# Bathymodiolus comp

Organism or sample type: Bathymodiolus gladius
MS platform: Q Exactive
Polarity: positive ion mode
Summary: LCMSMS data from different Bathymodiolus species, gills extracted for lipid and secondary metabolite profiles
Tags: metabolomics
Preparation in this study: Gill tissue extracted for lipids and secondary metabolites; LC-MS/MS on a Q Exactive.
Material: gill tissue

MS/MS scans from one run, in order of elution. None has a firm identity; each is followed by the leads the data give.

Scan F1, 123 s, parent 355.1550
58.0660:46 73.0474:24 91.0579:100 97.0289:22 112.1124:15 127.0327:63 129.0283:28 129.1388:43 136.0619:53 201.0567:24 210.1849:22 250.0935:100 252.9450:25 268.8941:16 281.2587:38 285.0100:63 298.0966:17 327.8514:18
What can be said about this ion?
[M]+ of C14H23N6O3S, probably S-Adenosylmethioninamine, C[S+](CCCN)CC1OC(n2cnc3c(N)ncnc32)C(O)C1O. Class: 5'-deoxyribonucleosides. Confidence 0.72.
Structure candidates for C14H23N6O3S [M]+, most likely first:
  S-Adenosylmethioninamine, C[S+](CCCN)CC1OC(n2cnc3c(N)ncnc32)C(O)C1O: 0.72
  something else: 0.28
Peak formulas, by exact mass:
  250.0935 = C10H12N5O3+ (piece *CC1OC(n2cnc3c(N)ncnc32)C(O)C1O)
  136.0619 = C5H6N5+ protonated adenine
  129.1388 = C7H17N2+
  127.0327 = C5H7N2S+
  112.1124 = C7H14N+
  97.0289 = C5H5O2+
  91.0579 = C4H11S+
  58.0660 = C3H8N+

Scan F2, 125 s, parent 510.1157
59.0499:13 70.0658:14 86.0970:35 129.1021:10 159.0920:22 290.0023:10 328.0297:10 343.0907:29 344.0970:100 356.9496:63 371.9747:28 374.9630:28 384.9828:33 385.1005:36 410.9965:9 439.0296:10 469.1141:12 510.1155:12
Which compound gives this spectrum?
Small ions: 159.0920 C10H11N2+, 86.0970 C5H12N+, 70.0658 C4H8N+.

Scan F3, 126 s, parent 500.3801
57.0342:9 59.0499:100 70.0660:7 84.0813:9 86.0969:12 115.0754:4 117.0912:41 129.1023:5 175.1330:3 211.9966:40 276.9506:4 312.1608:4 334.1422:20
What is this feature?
Tentatively PPG (8), CC(O)COC(C)COC(C)COC(C)COC(C)COC(C)COC(C)COC(C)CO (C24H50O9, [M+NH4]+). Confidence 0.59.
Structure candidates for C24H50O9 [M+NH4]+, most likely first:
  PPG (8), CC(O)COC(C)COC(C)COC(C)COC(C)COC(C)COC(C)COC(C)CO: 0.59
  CC(O)COC(C)COC(C)COC(C)COCC(C)OCC(C)OCC(C)OCC(C)O: 0.06
  something else: 0.35
Peak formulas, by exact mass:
  117.0912 = C6H13O2+
  59.0499 = C3H7O+
  57.0342 = C3H5O+

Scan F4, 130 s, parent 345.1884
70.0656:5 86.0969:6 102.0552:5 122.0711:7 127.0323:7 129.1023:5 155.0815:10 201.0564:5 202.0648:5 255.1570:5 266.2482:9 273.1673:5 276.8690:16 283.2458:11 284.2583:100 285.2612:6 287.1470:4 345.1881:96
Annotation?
Small ions: 155.0815 C7H11N2O2+, 129.1023 C6H13N2O+, 102.0552 C4H8NO2+, 86.0969 C5H12N+.

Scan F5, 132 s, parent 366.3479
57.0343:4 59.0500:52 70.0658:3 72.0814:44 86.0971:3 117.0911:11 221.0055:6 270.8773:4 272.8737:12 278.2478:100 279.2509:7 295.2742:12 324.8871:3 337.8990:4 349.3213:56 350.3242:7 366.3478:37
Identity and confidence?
C22H44N3O+; most likely C22H43N3O as [M+H]+. No structure assigned. Confidence 0.90.
Peak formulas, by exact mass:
  366.3478 = precursor
  278.2478 = C18H32NO+ (C4H12N2 lost)
  72.0814 = C4H10N+
  59.0500 = C3H7O+

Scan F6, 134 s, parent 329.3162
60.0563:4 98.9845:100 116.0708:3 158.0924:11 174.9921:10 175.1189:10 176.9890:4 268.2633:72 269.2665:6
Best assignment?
C19H41N2O2+; most likely C19H40N2O2 as [M+H]+. No structure assigned. Some main peaks are unassigned, so the spectrum may be mixed.

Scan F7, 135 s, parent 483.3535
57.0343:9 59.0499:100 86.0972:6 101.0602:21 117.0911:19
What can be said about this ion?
Tentatively PPG (8), CC(O)COC(C)COC(C)COC(C)COC(C)COC(C)COC(C)COC(C)CO (C24H50O9, [M+H]+). Confidence 0.57.
Structure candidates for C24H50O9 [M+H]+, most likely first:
  PPG (8), CC(O)COC(C)COC(C)COC(C)COC(C)COC(C)COC(C)COC(C)CO: 0.57
  something else: 0.43
Peak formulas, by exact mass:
  117.0911 = C6H13O2+
  101.0602 = C5H9O2+
  59.0499 = C3H7O+
  57.0343 = C3H5O+

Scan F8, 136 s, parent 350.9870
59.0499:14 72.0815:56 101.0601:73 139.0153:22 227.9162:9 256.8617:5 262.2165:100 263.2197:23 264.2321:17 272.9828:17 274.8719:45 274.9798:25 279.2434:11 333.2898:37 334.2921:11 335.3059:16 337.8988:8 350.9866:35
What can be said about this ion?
Small ions: 101.0601 C5H9O2+, 72.0815 C4H10N+.

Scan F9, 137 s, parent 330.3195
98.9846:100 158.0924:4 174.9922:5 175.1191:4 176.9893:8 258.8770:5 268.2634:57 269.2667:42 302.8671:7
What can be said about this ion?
Ion formula probably C19H41N2O2+. What was isolated is the M+1 isotope of that ion.

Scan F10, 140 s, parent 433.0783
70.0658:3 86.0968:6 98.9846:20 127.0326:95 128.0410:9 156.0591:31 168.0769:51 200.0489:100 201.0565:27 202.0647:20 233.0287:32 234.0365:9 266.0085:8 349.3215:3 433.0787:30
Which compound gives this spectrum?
C14H21N6O4S3+; most likely C14H20N6O4S3 as [M+H]+. No structure assigned. Confidence 0.88.
Structure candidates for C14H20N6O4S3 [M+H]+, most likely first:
  Cn1cnc(SSSc2ncn(C)c2CC(N)C(=O)O)c1CC(N)C(=O)O (in silico): 0.19
  something else: 0.81
Peak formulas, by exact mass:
  433.0787 = precursor
  234.0365 = C7H12N3O2S2+ (C7H9N3O2S lost)
  202.0647 = C7H12N3O2S+
  200.0489 = C7H10N3O2S+
  168.0769 = C7H10N3O2+
  156.0591 = C6H10N3S+
  127.0326 = C5H7N2S+
  86.0968 = C5H12N+

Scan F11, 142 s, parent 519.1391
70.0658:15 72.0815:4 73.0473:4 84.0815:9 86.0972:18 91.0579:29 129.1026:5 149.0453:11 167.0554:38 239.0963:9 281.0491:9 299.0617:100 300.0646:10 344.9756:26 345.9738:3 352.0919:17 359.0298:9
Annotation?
Likely siloxane background ion. Confidence 0.95.

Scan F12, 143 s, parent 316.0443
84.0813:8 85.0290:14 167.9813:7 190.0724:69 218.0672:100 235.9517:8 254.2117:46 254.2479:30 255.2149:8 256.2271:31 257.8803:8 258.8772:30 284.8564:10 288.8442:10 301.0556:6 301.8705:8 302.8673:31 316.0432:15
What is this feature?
Losses from the precursor: H3PO4 to 218.0672. Small ions: 85.0290 C4H5O2+, 84.0813 C5H10N+.

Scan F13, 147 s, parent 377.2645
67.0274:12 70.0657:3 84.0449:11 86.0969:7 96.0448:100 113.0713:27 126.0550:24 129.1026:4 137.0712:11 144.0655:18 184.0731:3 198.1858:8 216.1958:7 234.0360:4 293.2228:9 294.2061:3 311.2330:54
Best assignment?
C18H37N2O6+; most likely C18H36N2O6 as [M+H]+. No structure assigned. Confidence 0.83.
Peak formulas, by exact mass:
  311.2330 = C17H31N2O3+ (CH6O3 lost)
  293.2228 = C17H29N2O2+ (CH8O4 lost)
  216.1958 = C12H26NO2+ (C6H11NO4 lost)
  198.1858 = C12H24NO+ (C6H13NO5 lost)
  144.0655 = C6H10NO3+
  137.0712 = C7H9N2O+
  126.0550 = C6H8NO2+
  113.0713 = C5H9N2O+
  96.0448 = C5H6NO+
  86.0969 = C5H12N+
  84.0449 = C4H6NO+

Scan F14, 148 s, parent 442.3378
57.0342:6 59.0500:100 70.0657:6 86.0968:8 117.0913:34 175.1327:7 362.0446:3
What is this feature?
[M+NH4]+ of C21H44O8, probably PPG (7), CC(O)COC(C)COC(C)COC(C)COC(C)COC(C)COC(C)CO. Class: Organooxygen compounds. Confidence 0.83.
Structure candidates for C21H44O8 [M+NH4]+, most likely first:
  PPG (7), CC(O)COC(C)COC(C)COC(C)COC(C)COC(C)COC(C)CO: 0.83
  CC(O)COCC(C)OCC(C)OCC(C)OCC(C)OCC(C)OCC(C)O: 0.03
  something else: 0.14
Peak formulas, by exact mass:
  175.1327 = C9H19O3+
  117.0913 = C6H13O2+
  59.0500 = C3H7O+
  57.0342 = C3H5O+

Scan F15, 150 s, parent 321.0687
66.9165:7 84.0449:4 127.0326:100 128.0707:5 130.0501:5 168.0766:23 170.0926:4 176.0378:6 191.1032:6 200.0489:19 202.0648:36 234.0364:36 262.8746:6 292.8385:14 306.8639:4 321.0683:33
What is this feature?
C10H17N4O4S2+; most likely C10H16N4O4S2 as [M+H]+. No structure assigned. Class: Carboxylic acids and derivatives. Confidence 0.89.
Structure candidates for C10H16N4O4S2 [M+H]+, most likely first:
  Cn1cnc(SSCC(N)C(=O)O)c1CC(N)C(=O)O (in silico): 0.21
  something else: 0.79
Peak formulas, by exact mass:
  321.0683 = precursor
  234.0364 = C7H12N3O2S2+ (C3H5NO2 lost)
  202.0648 = C7H12N3O2S+ (C3H5NO2S lost)
  200.0489 = C7H10N3O2S+ (C3H7NO2S lost)
  191.1032 = C7H15N2O4+ (C3H2N2S2 lost)
  176.0378 = C6H10NO3S+ (C4H7N3OS lost)
  168.0766 = C7H10N3O2+ (C3H7NO2S2 lost)
  130.0501 = C5H8NO3+ (C5H9N3OS2 lost)
  128.0707 = C6H10NO2+ (C4H7N3O2S2 lost)
  127.0326 = C5H7N2S+ (C5H10N2O4S lost)

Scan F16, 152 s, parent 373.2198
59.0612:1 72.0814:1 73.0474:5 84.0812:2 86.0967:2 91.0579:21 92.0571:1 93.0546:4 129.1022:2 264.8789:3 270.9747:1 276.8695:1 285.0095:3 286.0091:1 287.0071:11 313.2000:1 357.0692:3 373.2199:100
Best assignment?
Small ions: 129.1022 C6H13N2O+, 93.0546 C3H9O3+, 86.0967 C5H12N+, 84.0812 C5H10N+.

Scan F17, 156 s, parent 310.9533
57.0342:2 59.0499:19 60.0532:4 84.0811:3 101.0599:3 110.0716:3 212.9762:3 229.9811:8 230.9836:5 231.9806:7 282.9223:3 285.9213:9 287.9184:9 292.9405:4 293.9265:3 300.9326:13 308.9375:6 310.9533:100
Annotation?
Losses from the precursor: NH3 to 293.9265, C2H4 to 282.9223, H3PO4 to 212.9762. Small ions: 110.0716 C5H8N3+, 101.0599 C5H9O2+, 84.0811 C5H10N+.

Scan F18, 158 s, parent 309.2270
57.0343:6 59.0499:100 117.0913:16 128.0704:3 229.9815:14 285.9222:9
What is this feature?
C15H33O6+; most likely C15H32O6 as [M+H]+. No structure assigned. This scan alone may not settle the call. Confidence 0.85.
Structure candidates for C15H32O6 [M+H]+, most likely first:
  PPG (5), CC(O)COC(C)COC(C)COC(C)COC(C)CO: 0.10
  something else: 0.90
Peak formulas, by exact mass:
  117.0913 = C6H13O2+ (C9H20O4 lost)
  59.0499 = C3H7O+
  57.0343 = C3H5O+

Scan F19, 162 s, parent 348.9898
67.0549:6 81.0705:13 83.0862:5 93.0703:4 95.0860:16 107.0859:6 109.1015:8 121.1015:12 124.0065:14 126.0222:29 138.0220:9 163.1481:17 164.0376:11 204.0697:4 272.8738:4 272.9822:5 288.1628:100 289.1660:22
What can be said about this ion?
The ion is C9H18Cl3NaO4P+. This scan alone may not settle the call. Some main peaks are unassigned, so the spectrum may be mixed.

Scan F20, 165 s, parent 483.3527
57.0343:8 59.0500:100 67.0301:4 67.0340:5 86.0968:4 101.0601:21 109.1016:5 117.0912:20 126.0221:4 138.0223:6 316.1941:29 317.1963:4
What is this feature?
Tentatively PPG (8), CC(O)COC(C)COC(C)COC(C)COC(C)COC(C)COC(C)COC(C)CO (C24H50O9, [M+H]+). Class: Organooxygen compounds. Confidence 0.56.
Structure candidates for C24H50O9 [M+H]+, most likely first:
  PPG (8), CC(O)COC(C)COC(C)COC(C)COC(C)COC(C)COC(C)COC(C)CO: 0.56
  something else: 0.44
Peak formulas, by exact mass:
  117.0912 = C6H13O2+
  109.1016 = C8H13+
  101.0601 = C5H9O2+
  59.0500 = C3H7O+
  57.0343 = C3H5O+

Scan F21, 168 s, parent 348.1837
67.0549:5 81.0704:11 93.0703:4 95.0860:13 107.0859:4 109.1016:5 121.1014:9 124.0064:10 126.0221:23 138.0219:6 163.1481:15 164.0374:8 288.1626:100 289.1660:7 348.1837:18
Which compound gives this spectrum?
Losses from the precursor: C2H4O2 to 288.1626. Small ions: 121.1014 C9H13+, 109.1016 C8H13+, 95.0860 C7H11+, 81.0704 C6H9+, 67.0549 C5H7+.

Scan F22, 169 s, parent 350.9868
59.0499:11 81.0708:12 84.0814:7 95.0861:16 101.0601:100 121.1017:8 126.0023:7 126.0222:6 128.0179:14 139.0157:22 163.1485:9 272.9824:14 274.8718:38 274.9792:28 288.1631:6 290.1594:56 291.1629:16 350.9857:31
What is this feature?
Small ions: 121.1017 C9H13+, 101.0601 C5H9O2+, 95.0861 C7H11+, 84.0814 C5H10N+.

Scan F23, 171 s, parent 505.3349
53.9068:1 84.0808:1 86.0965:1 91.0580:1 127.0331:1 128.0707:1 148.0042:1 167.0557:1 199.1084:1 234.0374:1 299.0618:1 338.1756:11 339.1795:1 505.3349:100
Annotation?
The ion is C24H50NaO9+. Another ion of the same compound would help confirm this.

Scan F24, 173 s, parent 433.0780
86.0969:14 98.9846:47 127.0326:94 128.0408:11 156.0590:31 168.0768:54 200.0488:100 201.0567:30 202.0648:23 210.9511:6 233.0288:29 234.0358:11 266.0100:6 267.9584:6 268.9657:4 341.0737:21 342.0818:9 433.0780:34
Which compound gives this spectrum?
C14H21N6O4S3+; most likely C14H20N6O4S3 as [M+H]+. No structure assigned. Confidence 0.87.
Structure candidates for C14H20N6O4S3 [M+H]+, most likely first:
  Cn1cnc(SSSc2ncn(C)c2CC(N)C(=O)O)c1CC(N)C(=O)O (in silico): 0.19
  something else: 0.81
Peak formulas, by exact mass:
  433.0780 = precursor
  341.0737 = C13H17N4O3S2+ (CH4N2OS lost)
  266.0100 = C7H12N3O2S3+ (C7H9N3O2 lost)
  202.0648 = C7H12N3O2S+
  200.0488 = C7H10N3O2S+
  168.0768 = C7H10N3O2+
  156.0590 = C6H10N3S+
  127.0326 = C5H7N2S+
  86.0969 = C5H12N+

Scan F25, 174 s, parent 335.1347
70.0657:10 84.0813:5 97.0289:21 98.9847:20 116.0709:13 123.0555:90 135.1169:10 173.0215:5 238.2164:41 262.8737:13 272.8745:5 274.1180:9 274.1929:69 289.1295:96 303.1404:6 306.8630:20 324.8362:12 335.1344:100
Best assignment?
Losses from the precursor: CH2O2 to 289.1295. Small ions: 135.1169 C10H15+, 123.0555 C6H7N2O+, 116.0709 C5H10NO2+, 97.0289 C5H5O2+, 84.0813 C5H10N+, 70.0657 C4H8N+.
